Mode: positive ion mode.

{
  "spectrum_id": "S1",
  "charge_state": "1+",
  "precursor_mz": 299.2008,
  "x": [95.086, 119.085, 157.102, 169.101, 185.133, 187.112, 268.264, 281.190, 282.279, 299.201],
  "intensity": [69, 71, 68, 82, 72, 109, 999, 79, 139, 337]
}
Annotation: The ion is C20H27O2+. Much of the strong signal is not assigned to this ion. It comes off at 9.2 min.

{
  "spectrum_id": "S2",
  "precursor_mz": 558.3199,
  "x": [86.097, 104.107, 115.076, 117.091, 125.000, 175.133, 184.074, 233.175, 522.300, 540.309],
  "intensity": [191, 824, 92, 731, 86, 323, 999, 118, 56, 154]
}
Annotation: A weak lead: LPC 20:5;O, C28H48NO8P, [M+H]+. Estimated probability 0.61. It comes off at 8.3 min.
Peaks: 86.097 = C5H12N+; 104.107 = C5H14NO+; 115.076 = C6H11O2+; 117.091 = C6H13O2+; 125.000 = C2H6O4P+; 175.133 = C9H19O3+; 184.074 = C5H15NO4P+; 233.175 = C12H25O4+; 522.300 = C28H45NO6P+; 540.309 = C28H47NO7P+

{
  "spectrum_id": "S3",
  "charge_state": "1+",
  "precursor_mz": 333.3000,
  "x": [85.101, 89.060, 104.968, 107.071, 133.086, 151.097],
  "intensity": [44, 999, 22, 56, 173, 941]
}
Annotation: Tentatively 2-[2-(2-tridecoxyethoxy)ethoxy]ethanol, CCCCCCCCCCCCCOCCOCCOCCO or a related isomer (C19H40O4, [M+H]+). Class: Organooxygen compounds. Estimated probability 0.70. It comes off at 11.0 min.
Peaks: 85.101 = C6H13+; 107.071 = C4H11O3+; 151.097 = C6H15O4+
Candidates for C19H40O4 [M+H]+, with the chance of each: 0.70 2-[2-(2-tridecoxyethoxy)ethoxy]ethanol, CCCCCCCCCCCCCOCCOCCOCCO; 0.30 none of these

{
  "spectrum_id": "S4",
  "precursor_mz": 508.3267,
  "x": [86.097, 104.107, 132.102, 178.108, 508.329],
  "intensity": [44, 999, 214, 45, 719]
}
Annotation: Likely CCC=CCC=CCC=CCC=CCC=CCC(=O)OCC(O)COC(OCC[N+](C)(C)C)C(=O)[O-] or a close isomer (C28H45NO7, [M+H]+). Estimated probability 0.71. It comes off at 9.1 min.
Peaks: 86.097 = C5H12N+; 104.107 = C5H14NO+; 132.102 = C6H14NO2+; 178.108 = C7H16NO4+; 508.329 = precursor
Candidates for C28H45NO7 [M+H]+, with the chance of each: 0.71 CCC=CCC=CCC=CCC=CCC=CCC(=O)OCC(O)COC(OCC[N+](C)(C)C)C(=O)[O-]; 0.29 none of these

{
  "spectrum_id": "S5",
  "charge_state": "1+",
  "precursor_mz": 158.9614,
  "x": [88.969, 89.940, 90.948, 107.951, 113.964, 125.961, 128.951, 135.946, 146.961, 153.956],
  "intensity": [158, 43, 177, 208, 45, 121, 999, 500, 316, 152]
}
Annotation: Likely inorganic or metal-containing ion. Estimated probability 0.80. It comes off at 13.5 min.

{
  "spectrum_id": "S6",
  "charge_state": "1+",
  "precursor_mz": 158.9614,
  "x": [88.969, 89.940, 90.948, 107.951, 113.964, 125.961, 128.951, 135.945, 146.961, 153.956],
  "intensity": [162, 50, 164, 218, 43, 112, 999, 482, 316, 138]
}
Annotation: Likely inorganic or metal-containing ion. Estimated probability 0.80. It comes off at 13.3 min.

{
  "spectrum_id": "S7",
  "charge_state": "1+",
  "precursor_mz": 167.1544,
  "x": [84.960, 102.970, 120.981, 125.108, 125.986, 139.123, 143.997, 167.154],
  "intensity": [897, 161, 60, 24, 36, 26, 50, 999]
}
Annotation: Best ion formula, uncertain: C10H19N2+. The call may need more than this one scan. Much of the strong signal is not assigned to this ion. It comes off at 13.2 min.

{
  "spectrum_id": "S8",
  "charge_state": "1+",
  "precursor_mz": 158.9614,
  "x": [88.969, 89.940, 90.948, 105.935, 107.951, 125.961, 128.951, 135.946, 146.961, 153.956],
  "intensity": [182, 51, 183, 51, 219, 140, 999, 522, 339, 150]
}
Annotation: Likely inorganic or metal-containing ion. Estimated probability 0.80. It comes off at 13.8 min.

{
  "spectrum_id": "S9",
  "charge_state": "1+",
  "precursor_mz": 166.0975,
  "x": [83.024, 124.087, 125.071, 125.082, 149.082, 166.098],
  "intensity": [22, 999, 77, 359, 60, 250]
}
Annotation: Likely formula C8H11N3O ([M+H]+, ion C8H12N3O+). Estimated probability 0.88. It comes off at 12.3 min.
Peaks: 124.087 = C6H10N3+; 125.071 = C6H9N2O+; 166.098 = precursor
Candidates for C8H11N3O [M+H]+, with the chance of each: 0.09 N-(2,5-dimethylpyrimidin-4-yl)acetamide, CC(=O)Nc1nc(C)ncc1C (in silico); 0.04 CC(=O)Nc1cnc(C)nc1C (in silico); 0.04 CC(=O)Nc1nc(C)cnc1C (in silico); 0.83 none of these

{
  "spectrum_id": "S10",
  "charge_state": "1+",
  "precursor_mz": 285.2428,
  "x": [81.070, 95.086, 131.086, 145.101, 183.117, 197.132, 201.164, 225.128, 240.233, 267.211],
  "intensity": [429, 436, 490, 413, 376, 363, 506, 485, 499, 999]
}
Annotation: The ion is C17H33O3+. A better scan would help confirm this. It comes off at 9.9 min.

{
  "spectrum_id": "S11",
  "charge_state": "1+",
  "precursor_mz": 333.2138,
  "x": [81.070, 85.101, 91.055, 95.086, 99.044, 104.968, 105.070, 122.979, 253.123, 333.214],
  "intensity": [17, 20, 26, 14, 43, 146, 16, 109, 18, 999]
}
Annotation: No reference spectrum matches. Formula: undetermined. Low-mass fragments fit 105.070 C8H9+, 99.044 C5H7O2+, 95.086 C7H11+, 91.055 C7H7+, 85.101 C6H13+, 81.070 C6H9+. It comes off at 10.3 min.

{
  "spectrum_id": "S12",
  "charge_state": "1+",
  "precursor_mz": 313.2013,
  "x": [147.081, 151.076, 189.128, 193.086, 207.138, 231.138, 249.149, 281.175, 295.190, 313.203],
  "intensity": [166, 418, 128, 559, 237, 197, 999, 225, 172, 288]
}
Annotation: Likely formula C17H28O5 ([M+H]+, ion C17H29O5+). Estimated probability 0.83. It comes off at 7.4 min.
Peaks: 147.081 = C10H11O+; 151.076 = C9H11O2+; 207.138 = C13H19O2+; 231.138 = C15H19O2+; 249.149 = C15H21O3+; 281.175 = C16H25O4+; 295.190 = C17H27O4+; 313.203 = precursor
Candidates for C17H28O5 [M+H]+, with the chance of each: 0.11 Arteether, CCOC1OC2OC3(C)CCC4C(C)CCC(C1C)C24OO3; 0.10 methyl 9-(2-methoxy-3,4-dimethyl-5-oxofuran-2-yl)nonanoate, COC(=O)CCCCCCCCC1(OC)OC(=O)C(C)=C1C; 0.79 none of these

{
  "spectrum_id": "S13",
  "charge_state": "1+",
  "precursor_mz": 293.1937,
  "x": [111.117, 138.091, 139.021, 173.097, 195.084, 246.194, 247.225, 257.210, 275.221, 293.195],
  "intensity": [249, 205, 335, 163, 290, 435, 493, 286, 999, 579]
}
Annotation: The ion is C18H29OS+. A better scan would help confirm this. It comes off at 7.2 min.

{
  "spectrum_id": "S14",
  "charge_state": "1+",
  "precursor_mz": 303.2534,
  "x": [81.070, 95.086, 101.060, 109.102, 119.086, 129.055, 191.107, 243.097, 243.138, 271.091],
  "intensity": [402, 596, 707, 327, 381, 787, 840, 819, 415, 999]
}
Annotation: The ion is C17H35O4+. A better scan would help confirm this. Estimated probability 0.98. It comes off at 9.9 min.
Peaks: 81.070 = C6H9+; 95.086 = C7H11+; 101.060 = C5H9O2+; 109.102 = C8H13+; 119.086 = C9H11+; 129.055 = C6H9O3+

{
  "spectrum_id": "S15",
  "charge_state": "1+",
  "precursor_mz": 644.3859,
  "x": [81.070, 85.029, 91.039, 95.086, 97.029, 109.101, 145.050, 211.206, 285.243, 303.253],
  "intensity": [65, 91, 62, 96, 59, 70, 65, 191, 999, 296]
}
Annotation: Best ion formula, uncertain: C29H58NO14+. It comes off at 9.4 min.
Peaks: 81.070 = C6H9+; 85.029 = C4H5O2+; 91.039 = C3H7O3+; 95.086 = C7H11+; 97.029 = C5H5O2+; 109.101 = C8H13+; 145.050 = C6H9O4+; 211.206 = C14H27O+; 285.243 = C17H33O3+; 303.253 = C17H35O4+

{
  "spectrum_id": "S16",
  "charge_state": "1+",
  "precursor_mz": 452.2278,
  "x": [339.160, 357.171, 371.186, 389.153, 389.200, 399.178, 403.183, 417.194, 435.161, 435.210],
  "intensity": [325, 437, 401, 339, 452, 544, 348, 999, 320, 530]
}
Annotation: Likely formula C23H30O8 ([M+NH4]+, ion C23H34NO8+). Estimated probability 0.94. It comes off at 7.0 min.
Peaks: 339.160 = C21H23O4+; 357.171 = C21H25O5+; 371.186 = C22H27O5+

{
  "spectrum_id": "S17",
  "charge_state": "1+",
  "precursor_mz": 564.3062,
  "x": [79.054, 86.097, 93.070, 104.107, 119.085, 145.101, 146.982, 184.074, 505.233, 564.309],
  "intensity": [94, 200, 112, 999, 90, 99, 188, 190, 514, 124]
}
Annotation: Likely the lipid LPC 20:5 (C28H48NO7P, [M+Na]+). Estimated probability 0.71. It comes off at 9.6 min.
Peaks: 79.054 = C6H7+; 86.097 = C5H12N+; 93.070 = C7H9+; 104.107 = C5H14NO+; 119.085 = C9H11+; 145.101 = C11H13+; 146.982 = C2H5NaO4P+; 505.233 = C25H39NaO7P+; 564.309 = precursor

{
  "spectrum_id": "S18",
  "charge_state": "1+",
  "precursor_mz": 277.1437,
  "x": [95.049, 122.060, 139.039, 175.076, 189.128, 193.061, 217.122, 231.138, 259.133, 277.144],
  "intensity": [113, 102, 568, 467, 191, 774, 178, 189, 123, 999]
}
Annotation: The ion is C16H21O4+. Estimated probability 1.00. It comes off at 7.3 min.
Peaks: 95.049 = C6H7O+; 139.039 = C7H7O3+; 175.076 = C11H11O2+; 189.128 = C13H17O+; 217.122 = C14H17O2+; 231.138 = C15H19O2+; 259.133 = C16H19O3+; 277.144 = precursor

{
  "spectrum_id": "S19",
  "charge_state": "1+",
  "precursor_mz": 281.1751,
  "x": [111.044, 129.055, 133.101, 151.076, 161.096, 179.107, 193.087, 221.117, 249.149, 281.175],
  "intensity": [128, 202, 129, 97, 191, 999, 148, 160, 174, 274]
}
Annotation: Likely formula C16H24O4 ([M+H]+, ion C16H25O4+). Estimated probability 0.83. It comes off at 8.7 min.
Peaks: 111.044 = C6H7O2+; 129.055 = C6H9O3+; 133.101 = C10H13+; 151.076 = C9H11O2+; 161.096 = C11H13O+; 179.107 = C11H15O2+; 193.087 = C11H13O3+; 221.117 = C13H17O3+; 249.149 = C15H21O3+; 281.175 = precursor

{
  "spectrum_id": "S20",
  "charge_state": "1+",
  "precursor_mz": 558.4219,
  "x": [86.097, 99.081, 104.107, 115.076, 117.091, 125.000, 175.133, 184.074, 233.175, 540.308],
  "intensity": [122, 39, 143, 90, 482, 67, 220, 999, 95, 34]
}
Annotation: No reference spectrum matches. Formula: undetermined. Low-mass fragments fit 117.091 C6H13O2+, 115.076 C6H11O2+, 104.107 C5H14NO+, 86.097 C5H12N+. It comes off at 8.4 min.

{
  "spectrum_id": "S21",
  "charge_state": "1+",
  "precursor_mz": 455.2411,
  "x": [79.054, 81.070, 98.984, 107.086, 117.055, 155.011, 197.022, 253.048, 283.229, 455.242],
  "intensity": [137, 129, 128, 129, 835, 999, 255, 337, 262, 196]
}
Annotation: Likely the lipid LPG 14:1 (C20H39O9P, [M+H]+). Estimated probability 0.73. It comes off at 9.3 min.
Peaks: 79.054 = C6H7+; 81.070 = C6H9+; 98.984 = H4O4P+; 107.086 = C8H11+; 117.055 = C5H9O3+; 155.011 = C3H8O5P+; 197.022 = C5H10O6P+; 253.048 = C8H14O7P+; 455.242 = precursor

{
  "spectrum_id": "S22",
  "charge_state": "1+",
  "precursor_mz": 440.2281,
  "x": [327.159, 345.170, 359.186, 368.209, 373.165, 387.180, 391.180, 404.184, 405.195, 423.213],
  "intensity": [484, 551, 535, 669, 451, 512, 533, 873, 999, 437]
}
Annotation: The ion is C22H34NO8+. Estimated probability 1.00. It comes off at 7.3 min.
Peaks: 327.159 = C20H23O4+; 345.170 = C20H25O5+; 359.186 = C21H27O5+; 373.165 = C21H25O6+; 387.180 = C22H27O6+; 404.184 = C22H28O7+•

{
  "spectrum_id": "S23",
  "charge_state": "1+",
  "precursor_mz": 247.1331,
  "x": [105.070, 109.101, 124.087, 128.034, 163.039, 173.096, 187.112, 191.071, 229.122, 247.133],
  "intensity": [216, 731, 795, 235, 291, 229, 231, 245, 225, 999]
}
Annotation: The ion is C15H19O3+. Estimated probability 1.00. It comes off at 7.7 min.
Peaks: 105.070 = C8H9+; 109.101 = C8H13+; 163.039 = C9H7O3+; 173.096 = C12H13O+; 187.112 = C13H15O+; 191.071 = C11H11O3+; 229.122 = C15H17O2+; 247.133 = precursor
Candidates, with the chance of each: 0.12 artemisinin, CC1CCC2C(C)C(=O)OC3OC4(C)CCC1C32OO4 as [M+H-2H2O]+; 0.03 Velatumolide, (rel)-, CC1=C(C2OC(=O)C3CCCC(C)C32C)C(=O)OC1 as [M+H-H2O]+; 0.85 none of these

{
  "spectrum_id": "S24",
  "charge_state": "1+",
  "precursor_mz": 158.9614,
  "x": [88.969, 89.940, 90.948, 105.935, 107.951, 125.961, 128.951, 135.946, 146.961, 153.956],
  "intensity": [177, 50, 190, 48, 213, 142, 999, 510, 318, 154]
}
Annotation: Likely inorganic or metal-containing ion. Estimated probability 0.80. It comes off at 13.5 min.

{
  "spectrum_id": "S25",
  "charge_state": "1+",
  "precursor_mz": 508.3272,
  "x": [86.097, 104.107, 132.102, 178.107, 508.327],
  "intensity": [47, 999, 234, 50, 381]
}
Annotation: Likely CCC=CCC=CCC=CCC=CCC=CCC(=O)OCC(O)COC(OCC[N+](C)(C)C)C(=O)[O-] or a close isomer (C28H45NO7, [M+H]+). Estimated probability 0.71. It comes off at 9.1 min.
Peaks: 86.097 = C5H12N+; 104.107 = C5H14NO+; 132.102 = C6H14NO2+; 178.107 = C7H16NO4+; 508.327 = precursor
Candidates for C28H45NO7 [M+H]+, with the chance of each: 0.71 CCC=CCC=CCC=CCC=CCC=CCC(=O)OCC(O)COC(OCC[N+](C)(C)C)C(=O)[O-]; 0.29 none of these

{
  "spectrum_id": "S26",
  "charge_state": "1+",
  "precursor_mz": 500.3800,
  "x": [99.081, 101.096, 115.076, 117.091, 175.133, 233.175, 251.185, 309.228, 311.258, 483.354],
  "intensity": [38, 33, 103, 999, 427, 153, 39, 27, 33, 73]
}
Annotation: Likely PPG (8), CC(O)COC(C)COC(C)COC(C)COC(C)COC(C)COC(C)COC(C)CO (C24H50O9, [M+NH4]+). Estimated probability 0.77. It comes off at 7.6 min.
Peaks: 115.076 = C6H11O2+; 117.091 = C6H13O2+; 175.133 = C9H19O3+; 233.175 = C12H25O4+; 483.354 = C24H51O9+
Candidates for C24H50O9 [M+NH4]+, with the chance of each: 0.77 PPG (8), CC(O)COC(C)COC(C)COC(C)COC(C)COC(C)COC(C)COC(C)CO; 0.05 OCCCOCCCOCCCOCCCOCCCOCCCOCCCOCCCO; 0.04 CC(O)COC(C)COC(C)COC(C)COCC(C)OCC(C)OCC(C)OCC(C)O; 0.14 none of these

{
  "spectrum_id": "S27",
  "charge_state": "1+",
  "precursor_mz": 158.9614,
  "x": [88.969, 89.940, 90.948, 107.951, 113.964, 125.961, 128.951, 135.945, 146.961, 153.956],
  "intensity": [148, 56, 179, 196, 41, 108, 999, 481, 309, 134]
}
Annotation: Likely inorganic or metal-containing ion. Estimated probability 0.80. It comes off at 13.6 min.

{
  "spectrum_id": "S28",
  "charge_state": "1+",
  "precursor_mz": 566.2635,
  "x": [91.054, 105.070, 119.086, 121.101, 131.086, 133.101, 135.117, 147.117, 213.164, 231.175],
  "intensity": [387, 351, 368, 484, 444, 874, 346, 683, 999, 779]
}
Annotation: A weak lead: SQMG 16:4, C25H40O11S, [M+NH4]+. Estimated probability 0.56. It comes off at 8.8 min.
Peaks: 91.054 = C7H7+; 105.070 = C8H9+; 119.086 = C9H11+; 121.101 = C9H13+; 131.086 = C10H11+; 133.101 = C10H13+; 135.117 = C10H15+; 147.117 = C11H15+; 213.164 = C16H21+; 231.175 = C16H23O+

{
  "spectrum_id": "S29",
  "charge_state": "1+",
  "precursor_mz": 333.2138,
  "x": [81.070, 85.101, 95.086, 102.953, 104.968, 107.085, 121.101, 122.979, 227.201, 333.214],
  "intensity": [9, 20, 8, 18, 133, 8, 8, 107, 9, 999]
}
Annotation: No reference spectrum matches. Formula: undetermined. Low-mass fragments fit 121.101 C9H13+, 107.085 C8H11+, 95.086 C7H11+, 85.101 C6H13+, 81.070 C6H9+. It comes off at 10.6 min.

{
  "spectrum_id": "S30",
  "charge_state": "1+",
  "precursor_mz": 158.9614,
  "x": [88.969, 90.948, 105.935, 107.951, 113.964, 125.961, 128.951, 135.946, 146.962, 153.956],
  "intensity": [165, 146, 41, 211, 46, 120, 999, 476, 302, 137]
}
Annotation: Likely inorganic or metal-containing ion. Estimated probability 0.80. It comes off at 13.7 min.

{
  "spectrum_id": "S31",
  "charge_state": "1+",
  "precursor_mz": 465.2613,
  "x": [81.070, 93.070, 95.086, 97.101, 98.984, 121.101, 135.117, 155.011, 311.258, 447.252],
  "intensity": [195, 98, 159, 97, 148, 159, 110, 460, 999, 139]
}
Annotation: Best ion formula, uncertain: C22H42O8P+. Estimated probability 0.81. It comes off at 10.4 min.
Peaks: 81.070 = C6H9+; 93.070 = C7H9+; 95.086 = C7H11+; 97.101 = C7H13+; 98.984 = H4O4P+; 121.101 = C9H13+; 135.117 = C10H15+; 155.011 = C3H8O5P+; 311.258 = C19H35O3+; 447.252 = C22H40O7P+

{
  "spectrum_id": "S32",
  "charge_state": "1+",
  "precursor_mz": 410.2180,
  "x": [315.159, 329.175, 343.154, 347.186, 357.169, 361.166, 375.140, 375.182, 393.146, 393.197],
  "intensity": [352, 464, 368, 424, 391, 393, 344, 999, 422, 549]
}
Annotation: Likely formula C21H28O7 ([M+NH4]+, ion C21H32NO7+). Estimated probability 0.96. It comes off at 7.3 min.
Peaks: 315.159 = C19H23O4+; 329.175 = C20H25O4+; 343.154 = C20H23O5+; 347.186 = C20H27O5+; 361.166 = C20H25O6+

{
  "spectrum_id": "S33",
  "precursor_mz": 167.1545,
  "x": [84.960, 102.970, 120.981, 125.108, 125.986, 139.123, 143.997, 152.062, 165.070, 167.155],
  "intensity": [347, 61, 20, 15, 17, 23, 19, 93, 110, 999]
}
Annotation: Best ion formula, uncertain: C10H19N2+. The call may need more than this one scan. It comes off at 8.7 min.

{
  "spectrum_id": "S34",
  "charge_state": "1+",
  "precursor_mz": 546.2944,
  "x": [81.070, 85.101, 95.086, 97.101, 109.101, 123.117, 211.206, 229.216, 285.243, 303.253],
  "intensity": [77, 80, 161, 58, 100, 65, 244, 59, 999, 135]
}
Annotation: A weak lead: SQMG 14:0, C23H44O11S, [M+NH4]+. Estimated probability 0.67. It comes off at 10.0 min.
Peaks: 81.070 = C6H9+; 85.101 = C6H13+; 95.086 = C7H11+; 97.101 = C7H13+; 109.101 = C8H13+; 123.117 = C9H15+; 211.206 = C14H27O+; 229.216 = C14H29O2+; 285.243 = C17H33O3+; 303.253 = C17H35O4+

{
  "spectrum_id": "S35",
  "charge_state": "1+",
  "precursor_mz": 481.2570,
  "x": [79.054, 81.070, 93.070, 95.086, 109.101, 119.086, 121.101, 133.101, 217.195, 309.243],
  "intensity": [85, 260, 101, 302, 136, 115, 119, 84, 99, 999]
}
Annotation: Likely the lipid LPG 16:2 (C22H41O9P, [M+H]+). Estimated probability 0.89. It comes off at 9.9 min.
Peaks: 79.054 = C6H7+; 81.070 = C6H9+; 93.070 = C7H9+; 95.086 = C7H11+; 109.101 = C8H13+; 119.086 = C9H11+; 121.101 = C9H13+; 133.101 = C10H13+; 217.195 = C16H25+; 309.243 = C19H33O3+

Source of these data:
Source given for the study: Ocean Environmental Samples
Mass spectrometer: Q Exactive
Method: Q Exactive
Project: 220420 EcoHABMBARI0421 EnvMetabOrbi
